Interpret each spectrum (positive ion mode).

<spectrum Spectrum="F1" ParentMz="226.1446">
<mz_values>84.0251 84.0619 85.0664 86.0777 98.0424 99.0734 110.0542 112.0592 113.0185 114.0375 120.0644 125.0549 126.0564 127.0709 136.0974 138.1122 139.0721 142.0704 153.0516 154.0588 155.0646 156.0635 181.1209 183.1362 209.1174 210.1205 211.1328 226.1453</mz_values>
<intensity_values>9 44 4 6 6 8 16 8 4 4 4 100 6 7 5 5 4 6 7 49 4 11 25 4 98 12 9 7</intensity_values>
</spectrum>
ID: Precursor loses NH3 to 209.1174. No formula scored well. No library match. Observed at 57 s.

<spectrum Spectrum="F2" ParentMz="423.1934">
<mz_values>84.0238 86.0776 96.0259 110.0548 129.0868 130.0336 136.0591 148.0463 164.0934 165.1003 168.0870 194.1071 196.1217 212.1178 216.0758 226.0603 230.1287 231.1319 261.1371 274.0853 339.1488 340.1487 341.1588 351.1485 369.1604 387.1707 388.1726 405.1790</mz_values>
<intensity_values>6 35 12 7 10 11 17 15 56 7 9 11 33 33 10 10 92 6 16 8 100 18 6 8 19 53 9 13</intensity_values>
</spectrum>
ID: Precursor loses 2 H2O to 387.1707, 3 H2O to 369.1604. No formula scored well. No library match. Observed at 60 s.

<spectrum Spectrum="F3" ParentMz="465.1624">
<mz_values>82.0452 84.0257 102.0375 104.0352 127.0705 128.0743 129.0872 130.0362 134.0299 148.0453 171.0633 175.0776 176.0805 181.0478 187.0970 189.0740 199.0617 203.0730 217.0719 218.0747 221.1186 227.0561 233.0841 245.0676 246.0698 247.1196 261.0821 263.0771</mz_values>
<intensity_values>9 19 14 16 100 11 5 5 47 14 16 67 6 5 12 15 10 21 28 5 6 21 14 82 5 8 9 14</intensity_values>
<label>"" "" "C4H8NS+" "C3H6NO3+" "" "" "" "" "" "" "C6H9N3O3+•" "" "" "" "" "C12H13S+" "C10H7N4O+" "C9H15O3S+" "" "" "" "" "" "" "" "C12H15N4O2+" "C8H13N4O6+" "C10H15O8+"</label>
</spectrum>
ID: Best ion formula, uncertain: C17H29N4O9S+. A better scan would help confirm this. Observed at 60 s.
Ranked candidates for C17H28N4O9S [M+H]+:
  CSCCC(NC(=O)C(C)N)C(=O)NC(CCC(=O)O)C(=O)NC(CC(=O)O)C(=O)O (in silico), p=0.14
  something else, p=0.86

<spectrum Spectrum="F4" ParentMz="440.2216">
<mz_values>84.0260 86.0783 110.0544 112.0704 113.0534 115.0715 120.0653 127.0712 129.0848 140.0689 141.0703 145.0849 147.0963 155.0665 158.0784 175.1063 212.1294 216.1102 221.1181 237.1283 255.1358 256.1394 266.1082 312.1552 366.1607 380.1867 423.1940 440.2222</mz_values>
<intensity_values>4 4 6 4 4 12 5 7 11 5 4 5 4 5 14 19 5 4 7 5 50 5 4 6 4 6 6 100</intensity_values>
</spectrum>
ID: Precursor loses NH3 to 423.1940. Fragments with one fitting formula: 141.0703 C11H9+, 120.0653 C4H10NO3+. No formula scored well. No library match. Observed at 62 s.

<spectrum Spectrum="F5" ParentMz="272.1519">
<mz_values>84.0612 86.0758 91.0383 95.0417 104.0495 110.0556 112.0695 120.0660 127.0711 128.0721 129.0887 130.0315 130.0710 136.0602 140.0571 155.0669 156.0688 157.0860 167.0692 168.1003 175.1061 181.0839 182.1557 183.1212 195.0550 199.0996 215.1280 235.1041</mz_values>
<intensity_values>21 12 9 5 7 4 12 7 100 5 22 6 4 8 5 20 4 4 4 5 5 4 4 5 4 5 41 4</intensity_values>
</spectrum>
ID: No formula scored well. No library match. Observed at 69 s.

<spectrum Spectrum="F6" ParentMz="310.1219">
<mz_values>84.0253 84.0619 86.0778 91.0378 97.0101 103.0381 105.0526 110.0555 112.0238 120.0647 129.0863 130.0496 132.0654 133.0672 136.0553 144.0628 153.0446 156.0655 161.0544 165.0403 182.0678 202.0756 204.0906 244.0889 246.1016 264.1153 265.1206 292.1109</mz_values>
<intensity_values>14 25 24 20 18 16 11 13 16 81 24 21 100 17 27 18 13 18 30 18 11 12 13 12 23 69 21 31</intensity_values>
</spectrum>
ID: Precursor loses H2O to 292.1109, CH2O2 to 264.1153. Candidate ion formulas, none certain: C14H20N3O3S+, score 0.79. If right, neutral C14H19N3O3S, [M+H]+. If C14H20N3O3S+: assigned ions: 292.1109 C14H18N3O2S+, 264.1153 C13H18N3OS+, 244.0889 C13H14N3S+, 156.0655 C7H10NO3+, 132.0654 C5H10NO3+, 130.0496 C5H8NO3+, 120.0647 C4H10NO3+, 103.0381 C4H7O3+, 97.0101 C5H5S+. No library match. Observed at 69 s.

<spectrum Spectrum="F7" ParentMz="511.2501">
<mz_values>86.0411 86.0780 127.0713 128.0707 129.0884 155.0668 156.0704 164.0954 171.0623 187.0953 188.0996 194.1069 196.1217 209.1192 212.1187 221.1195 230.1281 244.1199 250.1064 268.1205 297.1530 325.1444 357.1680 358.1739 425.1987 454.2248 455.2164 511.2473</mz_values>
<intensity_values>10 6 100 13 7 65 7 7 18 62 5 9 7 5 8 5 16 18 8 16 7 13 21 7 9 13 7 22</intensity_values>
<label>"" "" "" "C6H10NO2+" "" "" "" "" "" "" "" "" "" "" "C13H14N3+" "" "C13H16N3O+" "C12H14N5O+" "C13H16NO4+" "" "" "" "" "" "" "" "" "C22H35N6O8+ (precursor)"</label>
</spectrum>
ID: Best ion formula, uncertain: C22H35N6O8+. A better scan would help confirm this. Observed at 71 s.

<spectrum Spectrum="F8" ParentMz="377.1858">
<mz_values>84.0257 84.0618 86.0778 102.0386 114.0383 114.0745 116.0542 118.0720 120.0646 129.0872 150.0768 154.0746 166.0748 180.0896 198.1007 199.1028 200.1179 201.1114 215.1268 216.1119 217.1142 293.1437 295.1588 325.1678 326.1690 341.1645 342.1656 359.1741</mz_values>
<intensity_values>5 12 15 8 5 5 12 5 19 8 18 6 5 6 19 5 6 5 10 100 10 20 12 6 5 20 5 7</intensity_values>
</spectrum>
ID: Precursor loses 2 H2O to 341.1645. Fragments with one fitting formula: 120.0646 C4H10NO3+. Candidate ion formulas, none certain: C15H29N4O5S+, score 0.15. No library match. Observed at 72 s.

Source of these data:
Acquired on: maXis
Run type: medium control
Medium: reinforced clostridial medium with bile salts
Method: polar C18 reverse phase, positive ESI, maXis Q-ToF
Strain: Lactobacillus gasseri EX336960VC06
Time: 72 h anaerobic incubation
Extract: methanol
Project: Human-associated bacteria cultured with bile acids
